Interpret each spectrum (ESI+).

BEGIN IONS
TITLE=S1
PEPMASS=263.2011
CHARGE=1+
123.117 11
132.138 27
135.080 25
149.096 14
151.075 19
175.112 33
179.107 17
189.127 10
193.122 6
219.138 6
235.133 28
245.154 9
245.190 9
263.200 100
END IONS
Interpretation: Ion formula probably C17H27O2+. Eluted at 11.3 min.
Peak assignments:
  123.117 C9H15+
  135.080 C9H11O+
  149.096 C10H13O+
  151.075 C9H11O2+
  175.112 C12H15O+ loss of C5H12O
  179.107 C11H15O2+ loss of C6H12
  189.127 C13H17O+ loss of C4H10O
  193.122 C12H17O2+ loss of C5H10
  219.138 C14H19O2+ loss of C3H8
  245.190 C17H25O+ loss of H2O
  263.200 C17H27O2+ precursor

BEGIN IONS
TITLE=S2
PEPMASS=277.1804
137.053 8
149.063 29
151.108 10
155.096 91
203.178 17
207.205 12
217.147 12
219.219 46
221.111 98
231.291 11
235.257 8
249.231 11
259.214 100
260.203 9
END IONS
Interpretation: Ion formula probably C17H25O3+. A better scan would help confirm this. Some main peaks are unassigned, so the spectrum may be mixed. Eluted at 11.4 min.

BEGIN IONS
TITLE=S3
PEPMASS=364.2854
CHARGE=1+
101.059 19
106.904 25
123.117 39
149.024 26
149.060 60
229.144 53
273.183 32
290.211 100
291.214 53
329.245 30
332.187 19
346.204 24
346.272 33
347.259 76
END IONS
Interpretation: Ion formula C22H38NO3+; adduct and structure open. A better scan would help confirm this. Eluted at 11.6 min.
Peak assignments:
  101.059 C5H9O2+
  123.117 C9H15+
  149.024 C8H5O3+
  149.060 C9H9O2+
  290.211 C18H28NO2+ loss of C4H10O
  329.245 C22H33O2+ loss of H2O + NH3
  346.272 C22H36NO2+ loss of H2O
  347.259 C22H35O3+ loss of NH3

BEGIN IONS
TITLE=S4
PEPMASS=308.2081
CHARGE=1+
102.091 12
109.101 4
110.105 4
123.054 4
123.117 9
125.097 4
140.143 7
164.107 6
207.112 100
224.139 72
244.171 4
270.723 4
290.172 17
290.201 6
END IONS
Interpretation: Candidate ion formulas, none certain: C14H30NO6+ 0.58. Top candidate: [M+H]+ of C14H29NO6. Under C14H30NO6+: main product ions: 164.107 C10H14NO+, 140.143 C9H18N+, 123.117 C9H15+, 109.101 C8H13+, 102.091 C5H12NO+. Eluted at 11.6 min.

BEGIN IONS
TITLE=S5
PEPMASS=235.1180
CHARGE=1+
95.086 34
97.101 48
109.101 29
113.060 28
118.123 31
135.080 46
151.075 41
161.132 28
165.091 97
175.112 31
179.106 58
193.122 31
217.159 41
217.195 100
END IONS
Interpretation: Fragments with one fitting formula: 118.123 C6H16NO+, 97.101 C7H13+. Eluted at 11.6 min.

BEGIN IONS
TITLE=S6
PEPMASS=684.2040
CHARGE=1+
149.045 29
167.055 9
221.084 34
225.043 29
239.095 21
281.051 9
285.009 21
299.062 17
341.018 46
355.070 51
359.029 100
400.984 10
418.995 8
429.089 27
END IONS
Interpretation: Reads as siloxane background ion. Eluted at 11.7 min.

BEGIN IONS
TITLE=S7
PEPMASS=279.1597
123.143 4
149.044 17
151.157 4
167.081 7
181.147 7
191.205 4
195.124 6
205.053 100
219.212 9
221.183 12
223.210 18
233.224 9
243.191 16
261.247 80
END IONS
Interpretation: Ion formula C16H23O4+; adduct and structure open. A better scan would help confirm this. Some main peaks are unassigned, so the spectrum may be mixed. Eluted at 11.8 min.

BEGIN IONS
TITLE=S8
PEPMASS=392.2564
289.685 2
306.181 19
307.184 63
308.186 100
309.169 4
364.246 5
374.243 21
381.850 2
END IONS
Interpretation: Ion formula probably C21H34N3O4+. A better scan would help confirm this. Eluted at 11.9 min.
Peak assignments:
  306.181 C16H24N3O3+ loss of C5H10O
  308.186 C17H26NO4+ loss of C4H8N2
  374.243 C21H32N3O3+ loss of H2O

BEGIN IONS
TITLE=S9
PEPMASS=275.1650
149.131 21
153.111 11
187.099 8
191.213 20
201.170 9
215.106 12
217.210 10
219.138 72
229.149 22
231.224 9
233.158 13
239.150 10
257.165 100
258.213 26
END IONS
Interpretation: Ion formula C17H23O3+; adduct and structure open. A better scan would help confirm this. Some main peaks are unassigned, so the spectrum may be mixed. Eluted at 12.1 min.

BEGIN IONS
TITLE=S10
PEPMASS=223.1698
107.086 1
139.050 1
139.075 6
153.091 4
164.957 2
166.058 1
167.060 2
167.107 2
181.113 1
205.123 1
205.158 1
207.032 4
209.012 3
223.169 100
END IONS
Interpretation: Reads as siloxane background ion. Eluted at 12.1 min.

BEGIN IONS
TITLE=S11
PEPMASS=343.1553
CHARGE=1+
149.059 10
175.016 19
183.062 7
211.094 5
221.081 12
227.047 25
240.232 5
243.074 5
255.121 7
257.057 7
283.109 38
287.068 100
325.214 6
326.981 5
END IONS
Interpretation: Probably not a sample metabolite as such: calcium adduct ion, CaC14H27N2O5+. Eluted at 12.2 min.

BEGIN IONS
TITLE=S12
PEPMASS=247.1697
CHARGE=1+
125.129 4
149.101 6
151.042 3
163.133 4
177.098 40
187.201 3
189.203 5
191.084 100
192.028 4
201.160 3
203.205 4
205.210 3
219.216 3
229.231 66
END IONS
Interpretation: Ion formula C16H23O2+; adduct and structure open. A better scan would help confirm this. Some main peaks are unassigned, so the spectrum may be mixed. Eluted at 12.3 min.

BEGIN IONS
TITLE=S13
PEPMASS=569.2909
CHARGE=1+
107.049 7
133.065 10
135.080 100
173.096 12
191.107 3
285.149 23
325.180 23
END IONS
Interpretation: [M+H]+ of C36H40O6; a weak lead is CC(C)(c1ccc(O)cc1)c1ccc(OCC(O)COc2ccc(C(C)(C)c3ccc(OCC4CO4)cc3)cc2)cc1 or something close to it. Class: Benzene and substituted derivatives. Eluted at 12.7 min.
Candidates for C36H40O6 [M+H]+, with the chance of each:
  CC1(C)c2ccc(cc2)OCC(O)COc2ccc(cc2)C(C)(C)c2ccc(cc2)OCC(O)COc2ccc1cc2, p=30%
  CC(C)(c1ccc(O)cc1)c1ccc(OCC(O)COc2ccc(C(C)(C)c3ccc(OCC4CO4)cc3)cc2)cc1, p=25%
  none of these, p=45%
Peak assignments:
  107.049 C7H7O+
  133.065 C9H9O+
  135.080 C9H11O+
  173.096 C12H13O+
  285.149 C18H21O3+
  325.180 C21H25O3+

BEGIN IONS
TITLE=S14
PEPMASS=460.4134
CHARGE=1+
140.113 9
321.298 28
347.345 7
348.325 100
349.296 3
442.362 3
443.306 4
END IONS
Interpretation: Candidate ion formulas, none certain: C30H54NO2+ 0.34. Eluted at 12.8 min.

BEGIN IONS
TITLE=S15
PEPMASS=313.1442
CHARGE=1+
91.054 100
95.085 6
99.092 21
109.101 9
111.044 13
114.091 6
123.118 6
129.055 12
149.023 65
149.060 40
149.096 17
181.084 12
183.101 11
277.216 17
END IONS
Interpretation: [M+H]+ of C19H20O4; a weak lead is Benzyl butyl phthalate, CCCCOC(=O)c1ccccc1C(=O)OCc1ccccc1 or something close to it. Eluted at 12.8 min.
Candidates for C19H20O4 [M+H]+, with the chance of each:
  Benzyl butyl phthalate, CCCCOC(=O)c1ccccc1C(=O)OCc1ccccc1, p=43%
  none of these, p=57%
Peak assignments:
  91.054 C7H7+
  95.085 C7H11+
  109.101 C8H13+
  111.044 C6H7O2+
  123.118 C9H15+
  129.055 C6H9O3+
  149.023 C8H5O3+
  149.060 C9H9O2+
  149.096 C10H13O+
  181.084 C10H13O3+
  183.101 C10H15O3+

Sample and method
Sample origin: Homo sapiens
MS platform: LTQ Orbitrap Velos
Treatment: mock infection (control)
Material: primary lung fibroblasts
Time: 48 h
Method: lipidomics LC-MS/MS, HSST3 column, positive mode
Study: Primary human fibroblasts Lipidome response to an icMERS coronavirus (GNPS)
